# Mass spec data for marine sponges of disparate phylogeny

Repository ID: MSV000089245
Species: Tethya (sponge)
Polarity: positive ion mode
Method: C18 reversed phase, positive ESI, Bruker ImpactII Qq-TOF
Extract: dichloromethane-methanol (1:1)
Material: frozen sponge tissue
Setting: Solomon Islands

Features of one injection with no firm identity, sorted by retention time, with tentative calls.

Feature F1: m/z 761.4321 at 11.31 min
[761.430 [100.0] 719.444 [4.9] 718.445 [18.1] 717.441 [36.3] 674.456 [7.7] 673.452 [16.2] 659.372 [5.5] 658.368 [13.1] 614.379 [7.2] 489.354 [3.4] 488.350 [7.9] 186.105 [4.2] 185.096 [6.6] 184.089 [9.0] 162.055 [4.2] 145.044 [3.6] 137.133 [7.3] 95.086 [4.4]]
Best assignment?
Neutral losses: CO2 to 717.441. Low-mass fragments fit 95.086 C7H11+.

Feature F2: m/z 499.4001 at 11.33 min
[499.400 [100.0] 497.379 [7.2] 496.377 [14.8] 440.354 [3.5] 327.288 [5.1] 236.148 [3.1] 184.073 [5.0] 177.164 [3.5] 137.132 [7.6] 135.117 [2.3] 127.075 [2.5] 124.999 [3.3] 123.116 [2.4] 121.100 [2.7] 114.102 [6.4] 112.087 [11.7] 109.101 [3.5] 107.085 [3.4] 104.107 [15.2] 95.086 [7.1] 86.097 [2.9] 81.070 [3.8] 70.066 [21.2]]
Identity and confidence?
Low-mass fragments fit 109.101 C8H13+, 104.107 C5H14NO+, 95.086 C7H11+, 86.097 C5H12N+, 81.070 C6H9+, 70.066 C4H8N+.

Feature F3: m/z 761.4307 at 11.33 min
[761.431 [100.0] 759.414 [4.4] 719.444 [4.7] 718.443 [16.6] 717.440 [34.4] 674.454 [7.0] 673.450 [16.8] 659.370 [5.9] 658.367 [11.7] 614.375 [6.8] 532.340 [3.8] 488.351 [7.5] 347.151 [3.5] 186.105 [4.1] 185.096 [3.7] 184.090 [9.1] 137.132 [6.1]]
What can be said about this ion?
Neutral losses: CO2 to 717.440.
